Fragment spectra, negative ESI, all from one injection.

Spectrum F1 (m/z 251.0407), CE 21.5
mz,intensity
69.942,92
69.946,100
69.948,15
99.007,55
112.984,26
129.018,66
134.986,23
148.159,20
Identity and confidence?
Reads as inorganic or metal-containing ion. Confidence 0.65. Retention time: 343 s.

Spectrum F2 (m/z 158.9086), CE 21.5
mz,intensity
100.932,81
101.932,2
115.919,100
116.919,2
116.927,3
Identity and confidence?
Reads as inorganic or metal-containing ion. Confidence 0.80. The spectrum may be mixed. Retention time: 343 s.

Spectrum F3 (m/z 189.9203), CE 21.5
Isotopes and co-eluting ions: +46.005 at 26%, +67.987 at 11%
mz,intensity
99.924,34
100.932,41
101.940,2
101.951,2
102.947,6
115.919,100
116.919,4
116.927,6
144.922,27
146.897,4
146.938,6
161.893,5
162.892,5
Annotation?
Reads as inorganic or metal-containing ion. Confidence 0.80. Retention time: 344 s.

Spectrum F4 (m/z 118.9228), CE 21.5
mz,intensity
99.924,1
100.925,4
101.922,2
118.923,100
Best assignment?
Reads as inorganic or metal-containing ion. Confidence 0.80. Retention time: 344 s.

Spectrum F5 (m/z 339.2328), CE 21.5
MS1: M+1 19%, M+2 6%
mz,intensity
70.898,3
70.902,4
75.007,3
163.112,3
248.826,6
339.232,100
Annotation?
The ion is C23H31O2-. This scan alone may not settle the call. Retention time: 344 s.

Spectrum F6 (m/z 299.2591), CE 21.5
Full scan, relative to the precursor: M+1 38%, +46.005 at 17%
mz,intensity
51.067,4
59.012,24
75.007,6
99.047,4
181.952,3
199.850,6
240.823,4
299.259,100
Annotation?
C18H35O3-; most likely C18H36O3 as [M-H]-. No structure assigned. Retention time: 345 s.

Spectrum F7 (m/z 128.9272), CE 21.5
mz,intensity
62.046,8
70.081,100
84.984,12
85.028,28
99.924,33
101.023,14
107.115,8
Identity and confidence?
Reads as inorganic or metal-containing ion. This scan alone may not settle the call. Confidence 0.78. The spectrum may be mixed. Retention time: 345 s.

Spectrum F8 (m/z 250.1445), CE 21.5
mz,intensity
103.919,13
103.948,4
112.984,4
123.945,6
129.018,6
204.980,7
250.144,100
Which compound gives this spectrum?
Reads as inorganic or metal-containing ion. Confidence 0.80. The spectrum may be mixed. Retention time: 345 s.

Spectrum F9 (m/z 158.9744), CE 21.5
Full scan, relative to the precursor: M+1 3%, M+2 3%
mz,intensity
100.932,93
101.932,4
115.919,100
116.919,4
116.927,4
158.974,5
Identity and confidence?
Reads as inorganic or metal-containing ion. Confidence 0.80. Retention time: 345 s.

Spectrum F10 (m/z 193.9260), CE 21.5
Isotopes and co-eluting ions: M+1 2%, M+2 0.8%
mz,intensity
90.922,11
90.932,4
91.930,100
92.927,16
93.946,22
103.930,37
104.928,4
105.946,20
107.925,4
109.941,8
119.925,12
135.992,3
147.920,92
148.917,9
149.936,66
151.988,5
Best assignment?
Reads as inorganic or metal-containing ion. Confidence 0.80. Retention time: 346 s.

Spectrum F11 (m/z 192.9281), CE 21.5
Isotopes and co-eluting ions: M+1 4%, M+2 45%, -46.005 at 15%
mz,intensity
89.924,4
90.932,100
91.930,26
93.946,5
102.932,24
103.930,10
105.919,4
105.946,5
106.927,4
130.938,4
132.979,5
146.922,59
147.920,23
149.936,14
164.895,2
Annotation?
Reads as inorganic or metal-containing ion. Confidence 0.80. Retention time: 346 s.

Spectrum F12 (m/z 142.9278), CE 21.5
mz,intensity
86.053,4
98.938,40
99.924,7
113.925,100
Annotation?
Reads as inorganic or metal-containing ion. Confidence 0.80. Retention time: 346 s.

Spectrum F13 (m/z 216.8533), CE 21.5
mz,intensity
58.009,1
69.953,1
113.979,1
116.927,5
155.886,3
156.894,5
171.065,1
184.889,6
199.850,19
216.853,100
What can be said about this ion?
Reads as inorganic or metal-containing ion. Confidence 0.80. Retention time: 346 s.

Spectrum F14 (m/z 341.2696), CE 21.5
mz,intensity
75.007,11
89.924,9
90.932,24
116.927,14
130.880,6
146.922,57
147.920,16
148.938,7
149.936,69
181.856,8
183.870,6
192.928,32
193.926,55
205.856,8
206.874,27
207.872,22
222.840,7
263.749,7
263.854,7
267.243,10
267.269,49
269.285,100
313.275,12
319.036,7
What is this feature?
C20H37O4-; most likely C20H38O4 as [M-H]-. No structure assigned. Much of the strong signal is not assigned to this ion. The spectrum may be mixed. Retention time: 346 s.

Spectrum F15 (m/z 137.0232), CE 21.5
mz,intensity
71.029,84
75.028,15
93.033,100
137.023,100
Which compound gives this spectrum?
Reads as inorganic or metal-containing ion. This scan alone may not settle the call. Confidence 0.78. The spectrum may be mixed. Retention time: 346 s.

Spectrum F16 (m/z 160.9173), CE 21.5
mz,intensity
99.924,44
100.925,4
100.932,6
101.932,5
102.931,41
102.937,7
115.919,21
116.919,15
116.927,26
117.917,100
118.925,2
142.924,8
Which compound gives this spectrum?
Reads as inorganic or metal-containing ion. Confidence 0.80. The spectrum may be mixed. Retention time: 346 s.

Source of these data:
Source: Solanum lycopersicum
Acquired on: Thermo Q Exactive Plus Orbitrap
Study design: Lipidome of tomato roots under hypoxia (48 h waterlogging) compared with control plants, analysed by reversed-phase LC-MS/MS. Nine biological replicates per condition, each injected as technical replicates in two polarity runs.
Strain: Moneymaker
Treatment: hypoxia (48 h waterlogging)
Material: roots
Extract: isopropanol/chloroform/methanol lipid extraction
Method: C30 reversed phase, negative mode
Title: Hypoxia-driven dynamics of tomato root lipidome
